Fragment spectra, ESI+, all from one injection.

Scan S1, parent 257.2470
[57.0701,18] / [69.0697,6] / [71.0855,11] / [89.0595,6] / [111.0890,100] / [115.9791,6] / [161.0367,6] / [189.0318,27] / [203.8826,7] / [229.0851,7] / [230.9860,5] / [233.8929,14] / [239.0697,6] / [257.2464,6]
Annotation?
Tentative composition C16H33O2+. Some main peaks are unassigned, so the spectrum may be mixed. It comes off at 13 s.

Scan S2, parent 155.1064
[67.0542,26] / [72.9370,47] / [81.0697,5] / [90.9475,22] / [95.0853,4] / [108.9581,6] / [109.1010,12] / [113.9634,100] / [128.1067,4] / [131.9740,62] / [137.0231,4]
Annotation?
Ion C9H15O2+, likely [M+H]+ of C9H14O2; structure open. Some main peaks are unassigned, so the spectrum may be mixed. It comes off at 14 s.

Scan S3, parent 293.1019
[102.0912,5] / [118.0861,59] / [175.1188,29] / [193.1383,8] / [201.0906,6] = C13H13O2+ loss of C2H4O4 / [202.0592,7] / [202.1079,5] / [213.0903,6] = C14H13O2+ loss of CH4O4 / [229.0860,22] = C14H13O3+ loss of CH2O2 + H2O / [239.0692,7] = C15H11O3+ loss of 3 H2O / [252.0806,12] / [257.0804,100] = C15H13O4+ loss of 2 H2O / [258.0838,7] / [275.0910,34] = C15H15O5+ loss of H2O
Annotation?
Tentatively Altenuene, COc1cc(O)c2c(c1)C1=CC(O)C(O)CC1(C)OC2=O or a related isomer (C15H16O6, [M+H]+). It comes off at 15 s.
Candidates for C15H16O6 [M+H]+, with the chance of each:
  Altenuene, COc1cc(O)c2c(c1)C1=CC(O)C(O)CC1(C)OC2=O (0.25)
  something else (0.75)

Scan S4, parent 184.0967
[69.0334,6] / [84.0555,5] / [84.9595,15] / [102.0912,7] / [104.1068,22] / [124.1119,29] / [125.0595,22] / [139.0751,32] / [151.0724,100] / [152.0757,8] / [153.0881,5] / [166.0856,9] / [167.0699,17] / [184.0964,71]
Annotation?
Ion formula C9H14NO3+; adduct and structure open. It comes off at 15 s.

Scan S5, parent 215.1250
[72.0807,7] = C4H10N+ loss of C3H5N5O2 / [76.0756,9] = C3H10NO+ loss of C4H5N5O / [116.0704,14] / [116.1067,18] / [139.0724,100] / [151.0724,83] / [153.0880,7] / [171.0985,4] / [172.0964,14] / [183.0986,14] = C6H11N6O+ loss of CH4O / [215.1237,40] = C7H15N6O2+ precursor
What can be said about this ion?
Tentatively 2-N,4-N-bis(methoxymethyl)-1,3,5-triazine-2,4,6-triamine, COCNc1nc(N)nc(NCOC)n1 (C7H14N6O2, [M+H]+). Class: Triazines. It comes off at 16 s.
Candidates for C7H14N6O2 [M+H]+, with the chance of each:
  2-N,4-N-bis(methoxymethyl)-1,3,5-triazine-2,4,6-triamine, COCNc1nc(N)nc(NCOC)n1 (0.67)
  2-N,2-N-bis(methoxymethyl)-1,3,5-triazine-2,4,6-triamine, COCN(COC)c1nc(N)nc(N)n1 (0.10)
  something else (0.23)

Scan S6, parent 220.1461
[60.0445,6] = C2H6NO+ loss of C9H17Cl / [72.0807,22] = C4H10N+ loss of C7H13ClO / [74.0600,13] = C3H8NO+ loss of C8H15Cl / [80.0260,19] = C2H7ClN+ loss of C9H16O / [85.0646,4] = C5H9O+ loss of C6H14ClN / [86.0963,31] = C5H12N+ loss of C6H11ClO / [104.1068,20] = C5H14NO+ loss of C6H9Cl / [106.0498,3] / [120.0573,62] = C5H11ClN+ loss of C6H12O / [123.1167,5] = C9H15+ loss of C2H8ClNO / [164.0834,5] = C7H15ClNO+ loss of C4H8 / [175.0741,8] / [203.0692,5] / [220.1460,100] = C11H23ClNO+ precursor
Annotation?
Ion C11H23ClNO+, likely [M+H]+ of C11H22ClNO; structure open. It comes off at 19 s.
Candidates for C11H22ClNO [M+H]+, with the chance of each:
  CC1(C)CC(O)CC(C)(C)N1CCCl (in silico) (0.13)
  something else (0.87)

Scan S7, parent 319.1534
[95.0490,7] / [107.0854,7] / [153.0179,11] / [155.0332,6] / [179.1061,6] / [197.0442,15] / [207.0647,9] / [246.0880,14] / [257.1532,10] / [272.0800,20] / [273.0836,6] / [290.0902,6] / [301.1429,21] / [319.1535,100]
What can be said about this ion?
Mass differences fit H2O to 301.1429. Fragments with one fitting formula: 107.0854 C8H11+, 95.0490 C6H7O+. Formula: undetermined. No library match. It comes off at 21 s.

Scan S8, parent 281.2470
[55.0544,12] = C4H7+ / [57.0701,13] = C4H9+ / [69.0698,38] = C5H9+ / [81.0697,24] = C6H9+ / [83.0853,36] = C6H11+ loss of C12H22O2 / [95.0853,26] = C7H11+ loss of C11H22O2 / [97.1010,39] = C7H13+ loss of C11H20O2 / [109.1010,18] = C8H13+ loss of C10H20O2 / [111.1166,19] = C8H15+ loss of C10H18O2 / [133.1009,14] = C10H13+ loss of C8H20O2 / [136.0616,100] / [147.1165,14] = C11H15+ loss of C7H18O2 / [245.2259,27] = C18H29+ loss of 2 H2O / [263.2365,22] = C18H31O+ loss of H2O
Identity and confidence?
Ion formula C18H33O2+; adduct and structure open. It comes off at 23 s.

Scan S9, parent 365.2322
[95.0490,30] = C6H7O+ / [109.1009,61] = C8H13+ / [119.0854,51] = C9H11+ / [121.1011,55] / [123.0438,64] = C7H7O2+ / [133.1010,32] = C10H13+ / [141.0541,53] = C7H9O3+ / [147.1163,47] = C11H15+ / [189.1635,88] = C14H21+ loss of C7H12O5 / [221.1160,38] = C13H17O3+ loss of C8H16O2 / [306.2781,71] / [311.2001,44] = C21H27O2+ loss of 3 H2O / [329.2099,100] = C21H29O3+ loss of 2 H2O / [347.2199,62] = C21H31O4+ loss of H2O
Identity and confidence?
Ion C21H33O5+, likely [M+H]+ of C21H32O5; structure open. Class: Prenol lipids. It comes off at 23 s.

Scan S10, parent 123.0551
[67.0542,1] = C5H7+ loss of CN2O / [80.0493,7] = C5H6N+ loss of HNCO / [81.0697,1] / [95.0489,9] / [95.0854,1] / [96.0442,4] = C5H6NO+ loss of HCN / [106.0285,1] = C6H4NO+ loss of NH3 / [123.0550,100] = C6H7N2O+ precursor
Annotation?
Ion formula C6H7N2O+; adduct and structure open. Class: Pyridines and derivatives. It comes off at 27 s.

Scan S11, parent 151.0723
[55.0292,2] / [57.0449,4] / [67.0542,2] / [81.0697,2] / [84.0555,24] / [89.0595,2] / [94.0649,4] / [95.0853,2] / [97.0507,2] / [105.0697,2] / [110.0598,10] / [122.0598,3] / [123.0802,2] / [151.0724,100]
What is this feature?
Fragments with one fitting formula: 122.0598 C7H8NO+, 110.0598 C6H8NO+, 97.0507 C3H5N4+, 95.0853 C7H11+, 94.0649 C6H8N+, 89.0595 C4H9O2+, 84.0555 C3H6N3+, 81.0697 C6H9+, 67.0542 C5H7+, 57.0449 C2H5N2+. Formula: undetermined. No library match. It comes off at 27 s.

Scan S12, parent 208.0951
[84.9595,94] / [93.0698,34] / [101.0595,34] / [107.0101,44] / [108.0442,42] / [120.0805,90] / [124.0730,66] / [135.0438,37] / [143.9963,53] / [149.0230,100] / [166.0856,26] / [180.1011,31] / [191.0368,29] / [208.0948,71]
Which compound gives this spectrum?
Mass differences fit CO to 180.1011, C2H2O to 166.0856, C3H9N to 149.0230. Fragments with one fitting formula: 120.0805 C8H10N+, 108.0442 C6H6NO+, 101.0595 C5H9O2+, 93.0698 C7H9+. Formula: undetermined. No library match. It comes off at 27 s.

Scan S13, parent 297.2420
[67.0542,27] = C5H7+ / [69.0698,25] = C5H9+ / [71.0855,42] = C5H11+ / [81.0698,48] = C6H9+ / [83.0854,23] = C6H11+ / [95.0854,42] = C7H11+ / [97.1010,27] = C7H13+ / [99.0803,34] = C6H11O+ loss of C12H22O2 / [109.1010,27] = C8H13+ loss of C10H20O3 / [121.1009,22] / [135.1166,21] = C10H15+ loss of C8H18O3 / [152.0564,100] / [166.0719,28] / [279.2314,44] = C18H31O2+ loss of H2O
Identity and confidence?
Ion formula C18H33O3+; adduct and structure open. It comes off at 31 s.

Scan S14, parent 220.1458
[80.0260,22] = C2H7ClN+ loss of C9H16O / [85.0646,5] = C5H9O+ loss of C6H14ClN / [90.0548,7] / [120.0572,66] = C5H11ClN+ loss of C6H12O / [123.1165,6] = C9H15+ loss of C2H8ClNO / [164.0833,4] = C7H15ClNO+ loss of C4H8 / [202.0165,3] / [202.1071,3] / [220.1458,100] = C11H23ClNO+ precursor
Identity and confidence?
Ion C11H23ClNO+, likely [M+H]+ of C11H22ClNO; structure open. Class: Piperidines. It comes off at 31 s.
Candidates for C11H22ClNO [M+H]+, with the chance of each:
  CC1(C)CC(O)CC(C)(C)N1CCCl (in silico) (0.18)
  something else (0.82)

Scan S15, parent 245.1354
[87.0439,8] = C4H7O2+ loss of C4H10N6O / [104.0704,8] = C4H10NO2+ loss of C4H7N5O / [133.1008,5] / [143.1176,6] / [144.1016,22] / [151.0723,100] / [163.0724,5] = C6H7N6+ loss of C2H10O3 / [165.0880,35] = C6H9N6+ loss of C2H8O3 / [166.0854,5] / [181.0969,16] / [183.0984,5] / [195.0985,26] = C7H11N6O+ loss of CH6O2 / [205.0093,7] / [213.1090,14] = C7H13N6O2+ loss of CH4O
Identity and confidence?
Tentative composition C8H17N6O3+. This scan alone may not settle the call. It comes off at 33 s.
Candidates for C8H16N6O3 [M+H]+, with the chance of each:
  COCNc1nc(NCO)nc(NCOC)n1 (0.25)
  COCN(COC)c1nc(N)nc(NCO)n1 (0.11)
  something else (0.64)

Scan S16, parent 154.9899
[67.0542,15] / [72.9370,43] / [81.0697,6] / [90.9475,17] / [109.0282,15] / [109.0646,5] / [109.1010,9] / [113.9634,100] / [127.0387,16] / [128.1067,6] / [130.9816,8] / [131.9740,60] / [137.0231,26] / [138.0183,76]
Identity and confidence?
Likely iron adduct ion: FeC4H7N2O+. It comes off at 35 s.

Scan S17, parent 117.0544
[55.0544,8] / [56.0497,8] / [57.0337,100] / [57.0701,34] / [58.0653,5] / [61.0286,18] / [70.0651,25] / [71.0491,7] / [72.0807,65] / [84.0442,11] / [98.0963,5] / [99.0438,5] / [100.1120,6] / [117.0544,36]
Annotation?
Mass differences fit C2H4O2 to 57.0337. Fragments with one fitting formula: 71.0491 C4H7O+, 61.0286 C2H5O2+, 57.0701 C4H9+, 57.0337 C3H5O+, 56.0497 C3H6N+, 55.0544 C4H7+. Formula: undetermined. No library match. It comes off at 36 s.

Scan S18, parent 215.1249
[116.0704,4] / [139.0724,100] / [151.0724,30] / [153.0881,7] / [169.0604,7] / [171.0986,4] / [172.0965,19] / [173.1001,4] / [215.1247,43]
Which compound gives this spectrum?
Tentatively 2-N,4-N-bis(methoxymethyl)-1,3,5-triazine-2,4,6-triamine, COCNc1nc(N)nc(NCOC)n1 (C7H14N6O2, [M+H]+). Class: Triazines. It comes off at 37 s.
Candidates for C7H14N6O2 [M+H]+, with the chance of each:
  2-N,4-N-bis(methoxymethyl)-1,3,5-triazine-2,4,6-triamine, COCNc1nc(N)nc(NCOC)n1 (0.66)
  2-N,2-N-bis(methoxymethyl)-1,3,5-triazine-2,4,6-triamine, COCN(COC)c1nc(N)nc(N)n1 (0.10)
  something else (0.24)

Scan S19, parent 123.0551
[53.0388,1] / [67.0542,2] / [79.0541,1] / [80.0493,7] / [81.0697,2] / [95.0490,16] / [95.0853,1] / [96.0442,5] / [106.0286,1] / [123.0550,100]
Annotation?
Ion formula C6H7N2O+; adduct and structure open. It comes off at 37 s.

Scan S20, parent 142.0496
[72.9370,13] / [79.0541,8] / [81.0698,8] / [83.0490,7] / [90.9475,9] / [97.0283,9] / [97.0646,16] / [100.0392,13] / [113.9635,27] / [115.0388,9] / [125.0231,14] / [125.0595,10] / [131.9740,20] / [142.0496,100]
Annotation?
Ion formula C6H8NO3+; adduct and structure open. This scan alone may not settle the call. It comes off at 38 s.

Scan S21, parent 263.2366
[67.0542,36] = C5H7+ loss of C13H24O / [81.0697,68] = C6H9+ loss of C12H22O / [95.0853,68] = C7H11+ loss of C11H20O / [107.0853,18] = C8H11+ loss of C10H20O / [109.1010,48] = C8H13+ loss of C10H18O / [121.1010,22] / [123.1166,25] = C9H15+ loss of C9H16O / [124.0391,20] / [133.1008,25] = C10H13+ loss of C8H18O / [147.1165,32] = C11H15+ loss of C7H16O / [149.1322,19] = C11H17+ loss of C7H14O / [151.0750,21] / [245.2258,61] = C18H29+ loss of H2O / [263.2364,100] = C18H31O+ precursor
Best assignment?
Ion formula C18H31O+; adduct and structure open. Class: Fatty Acyls. It comes off at 39 s.

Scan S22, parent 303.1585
[81.0699,5] = C6H9+ / [93.0697,4] = C7H9+ / [102.0912,38] / [113.0595,79] = C6H9O2+ loss of C12H14O2 / [123.1166,10] = C9H15+ loss of C9H8O4 / [133.1008,4] = C10H13+ loss of C8H10O4 / [153.0181,4] = C7H5O4+ loss of C11H18 / [163.1114,10] = C11H15O+ loss of C7H8O3 / [181.0492,22] = C9H9O4+ loss of C9H14 / [219.9684,7] / [234.0876,3] / [248.1038,26] = C14H16O4+• / [260.0891,6] / [303.1587,100] = C18H23O4+ precursor
Identity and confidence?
Ion C18H23O4+, likely [M+H]+ of C18H22O4; structure open. It comes off at 41 s.
Candidates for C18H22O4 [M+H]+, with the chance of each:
  prosolanapyrone III, CC=CC=CCCCCC=Cc1cc(OC)c(C=O)c(=O)o1 (0.12)
  Solanapyrone A, COc1cc(C2C(C)C=CC3CCCCC32)oc(=O)c1C=O (0.12)
  C=C1CCC(=C(C)C)CC1CC1=C(O)C(=O)C(OC)=CC1=O (0.03)
  something else (0.73)

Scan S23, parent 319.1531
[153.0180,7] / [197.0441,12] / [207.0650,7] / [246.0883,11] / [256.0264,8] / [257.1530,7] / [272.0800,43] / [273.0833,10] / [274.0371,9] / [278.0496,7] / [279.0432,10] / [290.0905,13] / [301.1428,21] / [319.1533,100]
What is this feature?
Ion C18H23O5+, likely [M+H]+ of C18H22O5; structure open. It comes off at 43 s.

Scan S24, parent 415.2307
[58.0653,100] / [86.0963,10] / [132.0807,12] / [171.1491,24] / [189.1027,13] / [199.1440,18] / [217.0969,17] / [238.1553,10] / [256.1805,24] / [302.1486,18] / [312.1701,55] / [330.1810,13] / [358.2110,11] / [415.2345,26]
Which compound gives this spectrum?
Fragments with one fitting formula: 171.1491 C9H19N2O+, 132.0807 C9H10N+, 86.0963 C5H12N+, 58.0653 C3H8N+. Formula: undetermined. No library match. It comes off at 44 s.

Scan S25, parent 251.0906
[81.0695,5] = C6H9+ loss of C7H6O5 / [95.0853,5] = C7H11+ loss of C6H4O5 / [111.9844,4] / [113.9635,8] / [121.1012,4] / [131.9744,4] / [173.0591,4] = C11H9O2+ loss of C2H6O3 / [177.0905,6] = C11H13O2+ loss of C2H2O3 / [191.0698,18] = C11H11O3+ loss of C2H4O2 / [205.0854,12] = C12H13O3+ loss of CH2O2 / [210.0223,4] / [228.0318,13] / [233.0802,43] = C13H13O4+ loss of H2O / [251.0905,100] = C13H15O5+ precursor
What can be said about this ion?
Tentative composition C13H15O5+. It comes off at 45 s.
Candidates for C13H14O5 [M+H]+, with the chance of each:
  Citrinin, CC1=C2C(=COC(C)C2C)C(=O)C(C(=O)O)=C1O (0.24)
  something else (0.76)

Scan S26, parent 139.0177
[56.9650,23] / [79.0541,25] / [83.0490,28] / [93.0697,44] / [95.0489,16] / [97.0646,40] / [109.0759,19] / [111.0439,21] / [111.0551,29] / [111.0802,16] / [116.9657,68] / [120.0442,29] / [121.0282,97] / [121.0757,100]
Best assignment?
Formula: undetermined. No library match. It comes off at 48 s.

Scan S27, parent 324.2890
[57.0701,8] = C4H9+ / [62.0602,100] = C2H8NO+ / [67.0543,9] = C5H7+ / [69.0698,9] = C5H9+ / [71.0854,6] = C5H11+ / [81.0697,12] = C6H9+ / [83.0854,8] = C6H11+ / [95.0853,14] = C7H11+ / [97.1011,8] = C7H13+ / [109.1009,8] = C8H13+ / [121.1009,7] / [240.9664,7] / [273.0829,6] / [324.2894,14] = C20H38NO2+ precursor
Best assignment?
Tentatively the lipid NAE 18:2 (C20H37NO2, [M+H]+). It comes off at 48 s.

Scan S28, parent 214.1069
[57.0701,11] = C4H9+ loss of C6H7NO4 / [85.0646,7] = C5H9O+ loss of C5H7NO3 / [86.0962,11] = C5H12N+ loss of C5H4O4 / [139.0725,5] / [149.9402,6] / [151.0724,29] / [163.0723,9] / [172.0964,100] = C8H14NO3+ loss of C2H2O / [177.1020,4] / [196.0967,4] = C10H14NO3+ loss of H2O / [214.1070,24] = C10H16NO4+ precursor
Which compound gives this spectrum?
Ion C10H16NO4+, likely [M+H]+ of C10H15NO4; structure open. It comes off at 50 s.

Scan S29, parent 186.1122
[57.0701,100] = C4H9+ loss of C5H7NO3 / [70.0651,84] = C4H8N+ loss of C5H8O3 / [81.0697,22] = C6H9+ loss of C3H7NO3 / [85.0282,48] = C4H5O2+ loss of C5H11NO / [85.0646,10] = C5H9O+ loss of C4H7NO2 / [93.0697,7] = C7H9+ loss of C2H7NO3 / [102.0548,83] = C4H8NO2+ loss of C5H8O / [102.0911,95] = C5H12NO+ loss of C4H4O2 / [116.0704,28] = C5H10NO2+ loss of C4H6O / [121.1009,18] / [126.0628,8] / [140.0700,54] = C7H10NO2+ loss of C2H6O / [167.1061,10] / [169.0970,10]
Identity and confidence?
Ion C9H16NO3+, likely [M+H]+ of C9H15NO3; structure open. It comes off at 50 s.

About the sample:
Source: Alternaria
Acquired on: Q Exactive
Preparation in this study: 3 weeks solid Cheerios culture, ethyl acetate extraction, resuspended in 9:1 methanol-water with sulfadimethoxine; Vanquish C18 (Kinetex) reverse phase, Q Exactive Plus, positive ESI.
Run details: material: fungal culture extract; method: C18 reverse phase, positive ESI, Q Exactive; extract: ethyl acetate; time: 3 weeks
Study: Chemical and Genetic Fungal Diversity
Accession: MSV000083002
